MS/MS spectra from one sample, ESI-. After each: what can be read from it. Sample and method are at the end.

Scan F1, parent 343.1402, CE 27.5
strong (>30%): 59.014 [C2H3O2-]
medium (5-30%): 89.024 [C3H5O3-] 119.050 [C8H7O-]
weak (<5%): 130.087 71.014 118.981 315.052 119.035 113.025 137.025 117.035 135.046 79.958 297.041
Interpretation: Ion C16H23O8-, likely [M-H]- of C16H24O8; structure open.

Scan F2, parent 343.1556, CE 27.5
strong (>30%): 225.150 171.103 [C9H15O3-] 193.123 [C12H17O2-] 99.082 [C6H11O-] 243.160
medium (5-30%): 211.134 [C12H19O3-] 121.103 [C9H13-] 293.212 69.035 [C4H5O-] 69.074 69.070 [C5H9-] 226.153 83.050 [C5H7O-] 125.097 [C8H13O-]
Interpretation: Tentative composition C20H23O5-.

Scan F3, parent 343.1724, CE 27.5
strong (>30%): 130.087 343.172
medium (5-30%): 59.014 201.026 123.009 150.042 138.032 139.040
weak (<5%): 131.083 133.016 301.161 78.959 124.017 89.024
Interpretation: Tentative formulas, best first: C12H27N2O9-, score 0.55. Under C12H27N2O9-: assigned ions: 201.026 C4H9O9-, 139.040 C7H7O3-, 131.083 C5H11N2O2-, 130.087 C6H12NO2-, 59.014 C2H3O2-.

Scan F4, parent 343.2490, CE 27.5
strong (>30%): 343.249 [C19H35O5- (precursor)] 201.113 [C10H17O4-]
medium (5-30%): 171.103 [C9H15O3-] 299.165 127.113 [C8H15O-] 139.113 [C9H15O-] 311.224 [C18H31O4- (loss of CH4O)] 81.035 [C5H5O-] 125.097 [C8H13O-]
weak (<5%): 165.092 [C10H13O2-] 315.160 275.202 [C18H27O2- (loss of CH8O3)] 202.117 293.213 [C18H29O3- (loss of CH6O2)]
Interpretation: Ion C19H35O5-, likely [M-H]- of C19H36O5; structure open.
Structure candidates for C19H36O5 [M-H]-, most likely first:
- CCCCCC=CC(OC)C(O)C(O)CCCCCCCC(=O)O (in silico): 0.06
- not listed: 0.94

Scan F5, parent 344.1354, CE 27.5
strong (>30%): 164.072 [C9H10NO2-] 78.959 228.172 147.046 [C9H7O2-] 71.014 [C3H3O2-] 59.014 [C2H3O2-] 88.041 [C3H6NO2-]
medium (5-30%): 284.017 89.024 [C3H5O3-] 115.004 [C4H3O4-] 211.001 178.960 229.155 266.006
Interpretation: Tentative composition C15H22NO8-.

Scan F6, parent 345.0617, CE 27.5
strong (>30%): 345.062 [C17H13O8- (precursor)] 315.015 330.038 [C16H10O8-•]
medium (5-30%): 329.031 [C16H9O8- (loss of CH4)] 149.025 [C8H5O3-] 215.036 [C12H7O4-] 301.035 [C15H9O7- (loss of C2H4O)] 316.018 287.020 243.030 [C13H7O5-]
weak (<5%): 259.025 [C13H7O6- (loss of C4H6O2)] 163.004 241.014 164.983
Interpretation: [M-H]- of C17H14O8; a weak lead is Axillarin, COc1c(O)cc2oc(-c3ccc(O)c(O)c3)c(OC)c(=O)c2c1O or something close to it.

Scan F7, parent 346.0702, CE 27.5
strong (>30%): 59.014 [C2H3O2-]
weak (<5%): 71.014 101.024 161.046 113.025 73.029 85.030 60.017 89.025 119.051
Interpretation: Tentative composition C14H17ClNO7-.
Structure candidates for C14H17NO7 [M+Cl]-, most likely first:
- Dhurrin, N#CC(OC1OC(CO)C(O)C(O)C1O)c1ccc(O)cc1: 0.30
- not listed: 0.70

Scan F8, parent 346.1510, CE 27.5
strong (>30%): 59.014 [C2H3O2-] 185.046 [C8H9O5-] 101.024 [C4H5O3-] 73.029 [C3H5O2-] 71.014 [C3H3O2-]
medium (5-30%): 64.958 159.893
Interpretation: Tentative composition C15H24NO8-.

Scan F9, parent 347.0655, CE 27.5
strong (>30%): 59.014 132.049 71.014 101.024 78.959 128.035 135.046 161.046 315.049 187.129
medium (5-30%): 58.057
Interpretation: Low-mass fragments fit 128.035 C5H6NO3-, 101.024 C4H5O3-, 71.014 C3H3O2-, 59.014 C2H3O2-.

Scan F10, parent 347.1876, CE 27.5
strong (>30%): 347.187 [C20H27O5- (precursor)] 273.150 [C17H21O3- (loss of C3H6O2)] 59.014 [C2H3O2-] 108.022 [C6H4O2-•]
medium (5-30%): 100.017 247.171 [C16H23O2-] 229.160 [C16H21O-] 274.153 73.030 [C3H5O2-]
weak (<5%): 121.066 [C8H9O-] 291.163 97.029 [C5H5O2-] 109.030 [C6H5O2-] 245.155 [C16H21O2-]
Interpretation: Tentative composition C20H27O5-.

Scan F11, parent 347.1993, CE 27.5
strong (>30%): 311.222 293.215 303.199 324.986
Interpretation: The ion is C18H32ClO4-.

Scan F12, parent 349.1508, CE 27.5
strong (>30%): 59.014 [C2H3O2-]
medium (5-30%): 263.132 71.014 [C3H3O2-] 245.121 133.029 [C8H5O2-] 197.028
weak (<5%): 196.025 285.040 61.988 133.069 134.073 85.029 [C4H5O2-] 73.030 113.024
Interpretation: Ion C15H25O9-, likely [M-H]- of C15H26O9; structure open.

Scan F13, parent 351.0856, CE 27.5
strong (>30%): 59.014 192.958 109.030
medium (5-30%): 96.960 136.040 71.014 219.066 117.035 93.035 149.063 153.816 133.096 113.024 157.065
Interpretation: Low-mass fragments fit 113.024 C5H5O3-, 109.030 C6H5O2-, 93.035 C6H5O-, 71.014 C3H3O2-, 59.014 C2H3O2-. Often a marker: 93.035 (phenolate); isomers are possible.

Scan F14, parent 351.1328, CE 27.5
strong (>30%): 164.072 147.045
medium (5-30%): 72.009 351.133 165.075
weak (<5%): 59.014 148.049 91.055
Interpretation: Tentative formulas, best first: C18H18F3N2O2-, score 0.46. Low-mass fragments fit 72.009 C2H2NO2-.

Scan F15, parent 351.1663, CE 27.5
strong (>30%): 59.014 [C2H3O2-]
weak (<5%): 135.046 70.066 307.191 70.070 251.054
Interpretation: Tentative composition C15H27O9-.

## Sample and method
Study organism: Scutellaria barbata
Acquired on: Q Exactive
Project: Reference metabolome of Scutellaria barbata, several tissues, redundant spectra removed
